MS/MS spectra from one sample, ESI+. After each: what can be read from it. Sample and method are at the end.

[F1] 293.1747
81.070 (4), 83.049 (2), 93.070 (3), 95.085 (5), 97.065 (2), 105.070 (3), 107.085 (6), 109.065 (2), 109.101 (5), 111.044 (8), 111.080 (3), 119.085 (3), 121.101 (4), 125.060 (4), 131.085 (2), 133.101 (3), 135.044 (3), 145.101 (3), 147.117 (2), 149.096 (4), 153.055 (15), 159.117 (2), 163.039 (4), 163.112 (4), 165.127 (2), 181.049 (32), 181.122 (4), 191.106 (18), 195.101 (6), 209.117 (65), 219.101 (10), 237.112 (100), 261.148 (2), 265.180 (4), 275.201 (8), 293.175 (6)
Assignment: Ion C17H25O4+, likely [M+H]+ of C17H24O4; structure open. Confidence 0.82. Eluted at 10.1 min.
Annotated peaks: 293.175 C17H25O4+ precursor; 265.180 C16H25O3+ (loss of CO); 237.112 C13H17O4+ (loss of C4H8); 219.101 C13H15O3+ (loss of C4H10O); 209.117 C12H17O3+ (loss of C5H8O); 195.101 C11H15O3+ (loss of C6H10O); 191.106 C12H15O2+; 181.122 C11H17O2+; 181.049 C9H9O4+; 163.039 C9H7O3+; 153.055 C8H9O3+; 149.096 C10H13O+; 111.044 C6H7O2+; 109.101 C8H13+; 107.085 C8H11+; 95.085 C7H11+; 81.070 C6H9+

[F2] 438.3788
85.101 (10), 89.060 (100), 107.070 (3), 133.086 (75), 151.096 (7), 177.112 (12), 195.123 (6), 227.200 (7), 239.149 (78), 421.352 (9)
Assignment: Ion C23H52NO6+, likely [M+NH4]+ of C23H48O6; structure open. Confidence 0.89. Eluted at 11.0 min.
Annotated peaks: 421.352 C23H49O6+ (loss of NH3); 239.149 C10H23O6+; 227.200 C14H27O2+; 195.123 C8H19O5+; 151.096 C6H15O4+; 85.101 C6H13+
Chance of each structure for C23H48O6 [M+NH4]+: 2-[2-[2-[2-(2-tridecoxyethoxy)ethoxy]ethoxy]ethoxy]ethanol, CCCCCCCCCCCCCOCCOCCOCCOCCOCCO, p=20%; CCCCCCCCCCCC(C)OCCOCCOCCOCCOCCO (in silico), p=11%; other, p=69%

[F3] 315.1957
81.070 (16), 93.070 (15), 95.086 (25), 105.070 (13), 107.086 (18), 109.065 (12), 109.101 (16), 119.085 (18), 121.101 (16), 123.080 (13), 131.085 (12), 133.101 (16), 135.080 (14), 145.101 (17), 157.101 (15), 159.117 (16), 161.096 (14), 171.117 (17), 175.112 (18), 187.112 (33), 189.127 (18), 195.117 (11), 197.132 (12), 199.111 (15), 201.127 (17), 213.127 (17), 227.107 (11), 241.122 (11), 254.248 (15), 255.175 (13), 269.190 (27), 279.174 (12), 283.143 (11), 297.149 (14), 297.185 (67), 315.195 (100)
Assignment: [M+H]+ of C20H26O3; a weak lead is CC(C)c1ccc2c(c1)C(=O)CC1C(C)(C(=O)O)CCCC21C or something close to it. Likely class: Prenol lipids. Confidence 0.51. Eluted at 9.5 min.
Annotated peaks: 315.195 C20H27O3+ precursor; 297.185 C20H25O2+ (loss of H2O); 279.174 C20H23O+ (loss of 2 H2O); 269.190 C19H25O+ (loss of CH2O2); 255.175 C18H23O+ (loss of C2H4O2); 241.122 C16H17O2+ (loss of C4H10O); 227.107 C15H15O2+ (loss of C5H12O); 213.127 C15H17O+; 201.127 C14H17O+; 199.111 C14H15O+; 197.132 C15H17+; 195.117 C15H15+; 189.127 C13H17O+; 187.112 C13H15O+; 175.112 C12H15O+; 171.117 C13H15+; 161.096 C11H13O+; 159.117 C12H15+; 157.101 C12H13+; 145.101 C11H13+; 135.080 C9H11O+; 133.101 C10H13+; 131.085 C10H11+; 123.080 C8H11O+; 119.085 C9H11+; 109.101 C8H13+; 109.065 C7H9O+; 107.086 C8H11+; 105.070 C8H9+; 95.086 C7H11+; 93.070 C7H9+; 81.070 C6H9+

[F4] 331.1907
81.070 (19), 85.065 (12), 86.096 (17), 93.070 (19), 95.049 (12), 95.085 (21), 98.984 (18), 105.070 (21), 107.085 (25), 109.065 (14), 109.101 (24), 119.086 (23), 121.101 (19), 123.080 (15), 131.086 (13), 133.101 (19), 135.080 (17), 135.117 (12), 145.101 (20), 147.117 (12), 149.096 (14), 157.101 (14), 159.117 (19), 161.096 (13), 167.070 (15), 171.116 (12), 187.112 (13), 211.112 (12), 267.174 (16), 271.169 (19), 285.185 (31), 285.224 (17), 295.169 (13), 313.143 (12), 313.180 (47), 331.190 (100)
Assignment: Losses from the precursor: H2O to 313.180, CH2O2 to 285.185, C2H4O2 to 271.169, CH2O2 + H2O to 267.174. By mass alone: 171.116 C13H15+, 167.070 C9H11O3+, 159.117 C12H15+, 157.101 C12H13+, 149.096 C10H13O+, 147.117 C11H15+, 145.101 C11H13+, 135.117 C10H15+, 135.080 C9H11O+, 133.101 C10H13+, 131.086 C10H11+, 123.080 C8H11O+, 119.086 C9H11+, 109.101 C8H13+, 109.065 C7H9O+, 107.085 C8H11+, 105.070 C8H9+, 95.085 C7H11+, 95.049 C6H7O+, 93.070 C7H9+, 86.096 C5H12N+, 85.065 C5H9O+, 81.070 C6H9+. No confident formula. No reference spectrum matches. Eluted at 9.4 min.

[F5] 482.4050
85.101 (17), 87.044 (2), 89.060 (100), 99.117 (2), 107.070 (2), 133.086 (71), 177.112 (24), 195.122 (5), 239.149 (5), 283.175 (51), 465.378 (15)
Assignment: Ion C25H56NO7+, likely [M+NH4]+ of C25H52O7; structure open. Likely class: Organooxygen compounds. Confidence 0.87. Eluted at 11.0 min.
Annotated peaks: 465.378 C25H53O7+ (loss of NH3); 283.175 C12H27O7+; 239.149 C10H23O6+; 195.122 C8H19O5+; 85.101 C6H13+
Chance of each structure for C25H52O7 [M+NH4]+: CCCCCCCCCCCCCOCCOCCOCCOCCOCCOCCO, p=27%; CCCCCCCCCCCC(C)OCCOCCOCCOCCOCCOCCO (in silico), p=8%; other, p=65%

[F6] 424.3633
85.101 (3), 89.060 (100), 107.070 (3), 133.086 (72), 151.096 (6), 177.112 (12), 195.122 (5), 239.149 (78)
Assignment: [M+NH4]+ of C22H46O6; a weak lead is Laureth-5, CCCCCCCCCCCCOCCOCCOCCOCCOCCO or something close to it. Confidence 0.53. Eluted at 10.8 min.
Annotated peaks: 239.149 C10H23O6+; 195.122 C8H19O5+; 151.096 C6H15O4+
Chance of each structure for C22H46O6 [M+NH4]+: Laureth-5, CCCCCCCCCCCCOCCOCCOCCOCCOCCO, p=53%; other, p=47%

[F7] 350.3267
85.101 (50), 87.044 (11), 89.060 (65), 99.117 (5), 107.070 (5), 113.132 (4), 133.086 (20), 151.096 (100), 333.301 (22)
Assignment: [M+NH4]+ of C19H40O4; a weak lead is 2-[2-(2-tridecoxyethoxy)ethoxy]ethanol, CCCCCCCCCCCCCOCCOCCOCCO or something close to it. Confidence 0.58. Eluted at 10.9 min.
Annotated peaks: 333.301 C19H41O4+ (loss of NH3); 151.096 C6H15O4+; 107.070 C4H11O3+; 99.117 C7H15+; 87.044 C4H7O2+; 85.101 C6H13+
Chance of each structure for C19H40O4 [M+NH4]+: 2-[2-(2-tridecoxyethoxy)ethoxy]ethanol, CCCCCCCCCCCCCOCCOCCOCCO, p=58%; other, p=42%

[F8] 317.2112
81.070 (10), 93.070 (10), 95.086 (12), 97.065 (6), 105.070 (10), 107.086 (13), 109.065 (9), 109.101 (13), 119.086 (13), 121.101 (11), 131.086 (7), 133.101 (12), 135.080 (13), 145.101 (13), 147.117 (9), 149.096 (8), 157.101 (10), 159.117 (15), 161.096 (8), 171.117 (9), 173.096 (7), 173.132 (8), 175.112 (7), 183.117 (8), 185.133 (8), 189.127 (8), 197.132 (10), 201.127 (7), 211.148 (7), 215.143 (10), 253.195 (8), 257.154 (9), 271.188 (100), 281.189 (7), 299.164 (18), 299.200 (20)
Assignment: Ion formula C20H29O3+; adduct and structure open. Confidence 1.00. Eluted at 9.2 min.
Annotated peaks: 299.200 C20H27O2+ (loss of H2O); 281.189 C20H25O+ (loss of 2 H2O); 257.154 C17H21O2+ (loss of C3H8O); 253.195 C19H25+ (loss of CH2O2 + H2O); 215.143 C15H19O+; 211.148 C16H19+; 201.127 C14H17O+; 197.132 C15H17+; 189.127 C13H17O+; 185.133 C14H17+; 183.117 C14H15+; 175.112 C12H15O+; 173.132 C13H17+; 173.096 C12H13O+; 171.117 C13H15+; 161.096 C11H13O+; 159.117 C12H15+; 157.101 C12H13+; 149.096 C10H13O+; 147.117 C11H15+; 145.101 C11H13+; 135.080 C9H11O+; 133.101 C10H13+; 131.086 C10H11+; 119.086 C9H11+; 109.101 C8H13+; 109.065 C7H9O+; 107.086 C8H11+; 105.070 C8H9+; 97.065 C6H9O+; 95.086 C7H11+; 93.070 C7H9+; 81.070 C6H9+

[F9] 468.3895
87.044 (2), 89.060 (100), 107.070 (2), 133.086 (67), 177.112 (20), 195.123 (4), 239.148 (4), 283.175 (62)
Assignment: Ion C24H54NO7+, likely [M+NH4]+ of C24H50O7; structure open. Likely class: Organooxygen compounds. Confidence 0.84. Eluted at 10.8 min.
Annotated peaks: 283.175 C12H27O7+; 239.148 C10H23O6+; 195.123 C8H19O5+
Chance of each structure for C24H50O7 [M+NH4]+: Hexaethylene glycol monododecyl ether, CCCCCCCCCCCCOCCOCCOCCOCCOCCOCCO, p=23%; CCCCCCCCCCC(C)OCCOCCOCCOCCOCCOCCO (in silico), p=5%; other, p=72%

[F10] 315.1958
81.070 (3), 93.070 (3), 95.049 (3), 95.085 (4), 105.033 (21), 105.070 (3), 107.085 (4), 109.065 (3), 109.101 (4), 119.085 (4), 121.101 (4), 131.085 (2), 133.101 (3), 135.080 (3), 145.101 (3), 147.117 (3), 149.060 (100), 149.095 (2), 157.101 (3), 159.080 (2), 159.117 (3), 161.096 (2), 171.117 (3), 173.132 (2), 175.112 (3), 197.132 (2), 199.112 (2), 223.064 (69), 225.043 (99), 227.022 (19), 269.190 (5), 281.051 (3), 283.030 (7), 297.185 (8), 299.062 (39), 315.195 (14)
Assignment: Ion formula C20H27O3+; adduct and structure open. Much of the strong signal is not assigned to this ion. Eluted at 9.9 min.

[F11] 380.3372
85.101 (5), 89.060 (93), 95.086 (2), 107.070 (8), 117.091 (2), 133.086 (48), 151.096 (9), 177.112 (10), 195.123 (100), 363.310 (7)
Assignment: [M+NH4]+ of C20H42O5; a weak lead is 3,6,9,12-Tetraoxatetracosan-1-ol, CCCCCCCCCCCCOCCOCCOCCOCCO or something close to it. Likely class: Organooxygen compounds. Confidence 0.68. Eluted at 10.9 min.
Annotated peaks: 363.310 C20H43O5+ (loss of NH3); 195.123 C8H19O5+; 151.096 C6H15O4+; 107.070 C4H11O3+; 85.101 C6H13+
Chance of each structure for C20H42O5 [M+NH4]+: 3,6,9,12-Tetraoxatetracosan-1-ol, CCCCCCCCCCCCOCCOCCOCCOCCO, p=68%; 2-[2-[2-(2-dodecan-2-yloxyethoxy)ethoxy]ethoxy]ethanol, CCCCCCCCCCC(C)OCCOCCOCCOCCO, p=9%; 2-[2-[2-(2-dodecan-3-yloxyethoxy)ethoxy]ethoxy]ethanol, CCCCCCCCCC(CC)OCCOCCOCCOCCO, p=6%; other, p=17%

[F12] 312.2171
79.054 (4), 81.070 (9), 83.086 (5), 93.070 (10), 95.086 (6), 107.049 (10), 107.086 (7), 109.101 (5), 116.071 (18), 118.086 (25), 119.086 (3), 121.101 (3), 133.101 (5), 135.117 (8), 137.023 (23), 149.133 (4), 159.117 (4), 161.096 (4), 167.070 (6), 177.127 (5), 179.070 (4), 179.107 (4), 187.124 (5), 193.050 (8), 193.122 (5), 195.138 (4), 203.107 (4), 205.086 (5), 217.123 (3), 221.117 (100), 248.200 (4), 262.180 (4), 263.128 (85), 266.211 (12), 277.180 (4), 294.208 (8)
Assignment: Ion C17H30NO4+, likely [M+H]+ of C17H29NO4; structure open. Much of the strong signal is not assigned to this ion. Eluted at 8.9 min.

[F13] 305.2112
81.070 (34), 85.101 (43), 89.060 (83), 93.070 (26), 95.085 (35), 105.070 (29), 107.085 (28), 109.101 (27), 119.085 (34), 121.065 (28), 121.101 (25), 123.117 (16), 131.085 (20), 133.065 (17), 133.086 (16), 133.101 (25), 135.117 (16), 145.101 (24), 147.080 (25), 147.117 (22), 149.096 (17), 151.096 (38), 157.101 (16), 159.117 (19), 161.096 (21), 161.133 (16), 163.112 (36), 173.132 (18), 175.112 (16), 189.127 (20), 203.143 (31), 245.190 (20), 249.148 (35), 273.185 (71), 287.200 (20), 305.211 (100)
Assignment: Ion C19H29O3+, likely [M+H]+ of C19H28O3; structure open. Confidence 0.84. Eluted at 10.5 min.
Annotated peaks: 305.211 C19H29O3+ precursor; 287.200 C19H27O2+ (loss of H2O); 273.185 C18H25O2+ (loss of CH4O); 249.148 C15H21O3+ (loss of C4H8); 245.190 C17H25O+ (loss of C2H4O2); 203.143 C14H19O+; 189.127 C13H17O+; 175.112 C12H15O+; 173.132 C13H17+; 163.112 C11H15O+; 161.133 C12H17+; 161.096 C11H13O+; 159.117 C12H15+; 157.101 C12H13+; 149.096 C10H13O+; 147.117 C11H15+; 147.080 C10H11O+; 145.101 C11H13+; 135.117 C10H15+; 133.101 C10H13+; 133.065 C9H9O+; 131.085 C10H11+; 123.117 C9H15+; 121.065 C8H9O+; 119.085 C9H11+; 109.101 C8H13+; 107.085 C8H11+; 105.070 C8H9+; 95.085 C7H11+; 93.070 C7H9+; 85.101 C6H13+; 81.070 C6H9+

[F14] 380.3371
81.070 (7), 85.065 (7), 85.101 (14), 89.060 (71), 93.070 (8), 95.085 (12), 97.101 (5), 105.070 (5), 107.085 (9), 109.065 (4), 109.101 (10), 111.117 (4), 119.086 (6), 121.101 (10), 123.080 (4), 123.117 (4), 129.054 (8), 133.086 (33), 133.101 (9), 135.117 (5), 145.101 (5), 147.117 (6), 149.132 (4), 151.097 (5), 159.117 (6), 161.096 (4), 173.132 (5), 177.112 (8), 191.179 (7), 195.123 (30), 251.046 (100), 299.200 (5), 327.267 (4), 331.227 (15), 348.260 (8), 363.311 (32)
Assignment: Ion formula C20H46NO5+; adduct and structure open. Confidence 0.99. Eluted at 11.0 min.
Annotated peaks: 363.311 C20H43O5+ (loss of NH3); 195.123 C8H19O5+; 191.179 C14H23+; 173.132 C13H17+; 159.117 C12H15+; 151.097 C6H15O4+; 147.117 C11H15+; 145.101 C11H13+; 135.117 C10H15+; 133.101 C10H13+; 129.054 C6H9O3+; 119.086 C9H11+; 109.101 C8H13+; 107.085 C8H11+; 105.070 C8H9+; 97.101 C7H13+; 95.085 C7H11+; 93.070 C7H9+; 85.101 C6H13+; 85.065 C5H9O+; 81.070 C6H9+

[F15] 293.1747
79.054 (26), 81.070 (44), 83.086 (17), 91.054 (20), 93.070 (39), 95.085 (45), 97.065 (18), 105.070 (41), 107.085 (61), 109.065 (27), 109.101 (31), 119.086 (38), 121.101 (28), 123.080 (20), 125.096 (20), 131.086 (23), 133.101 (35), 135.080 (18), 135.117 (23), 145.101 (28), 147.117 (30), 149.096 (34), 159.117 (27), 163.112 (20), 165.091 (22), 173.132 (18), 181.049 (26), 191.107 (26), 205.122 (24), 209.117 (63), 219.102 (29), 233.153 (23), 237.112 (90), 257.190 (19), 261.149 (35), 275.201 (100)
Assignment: Ion formula C17H25O4+; adduct and structure open. Confidence 1.00. Eluted at 10.2 min.
Annotated peaks: 261.149 C16H21O3+ (loss of CH4O); 237.112 C13H17O4+ (loss of C4H8); 233.153 C15H21O2+ (loss of C2H4O2); 219.102 C13H15O3+ (loss of C4H10O); 209.117 C12H17O3+ (loss of C5H8O); 205.122 C13H17O2+ (loss of C4H8O2); 191.107 C12H15O2+; 181.049 C9H9O4+; 173.132 C13H17+; 165.091 C10H13O2+; 163.112 C11H15O+; 159.117 C12H15+; 149.096 C10H13O+; 147.117 C11H15+; 145.101 C11H13+; 135.117 C10H15+; 135.080 C9H11O+; 133.101 C10H13+; 131.086 C10H11+; 125.096 C8H13O+; 123.080 C8H11O+; 119.086 C9H11+; 109.101 C8H13+; 109.065 C7H9O+; 107.085 C8H11+; 105.070 C8H9+; 97.065 C6H9O+; 95.085 C7H11+; 93.070 C7H9+; 91.054 C7H7+; 83.086 C6H11+; 81.070 C6H9+; 79.054 C6H7+

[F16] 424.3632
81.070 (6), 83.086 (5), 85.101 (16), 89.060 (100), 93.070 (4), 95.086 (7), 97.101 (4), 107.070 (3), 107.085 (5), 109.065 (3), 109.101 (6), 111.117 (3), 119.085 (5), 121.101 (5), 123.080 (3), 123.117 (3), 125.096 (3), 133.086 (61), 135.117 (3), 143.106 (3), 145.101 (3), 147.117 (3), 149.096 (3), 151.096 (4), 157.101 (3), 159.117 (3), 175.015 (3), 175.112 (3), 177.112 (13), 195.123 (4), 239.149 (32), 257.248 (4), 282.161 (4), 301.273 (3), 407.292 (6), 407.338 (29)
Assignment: [M+NH4]+ of C22H46O6; a weak lead is Laureth-5, CCCCCCCCCCCCOCCOCCOCCOCCOCCO or something close to it. Likely class: Organooxygen compounds. Confidence 0.52. Eluted at 10.9 min.
Annotated peaks: 239.149 C10H23O6+; 195.123 C8H19O5+; 151.096 C6H15O4+; 119.085 C9H11+; 109.101 C8H13+; 107.085 C8H11+; 97.101 C7H13+; 95.086 C7H11+; 93.070 C7H9+; 85.101 C6H13+; 83.086 C6H11+; 81.070 C6H9+
Chance of each structure for C22H46O6 [M+NH4]+: Laureth-5, CCCCCCCCCCCCOCCOCCOCCOCCOCCO, p=52%; other, p=48%

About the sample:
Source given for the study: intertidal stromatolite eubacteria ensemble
Acquired on: Q Exactive
Study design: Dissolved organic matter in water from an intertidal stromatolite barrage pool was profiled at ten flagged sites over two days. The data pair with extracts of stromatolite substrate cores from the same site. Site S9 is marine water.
This injection: setting: stromatolite barrage pool; site: S2; material: pool water (dissolved organic matter); extract: methanol (100%); method: C18 reverse phase, positive ESI, Q Exactive
Project: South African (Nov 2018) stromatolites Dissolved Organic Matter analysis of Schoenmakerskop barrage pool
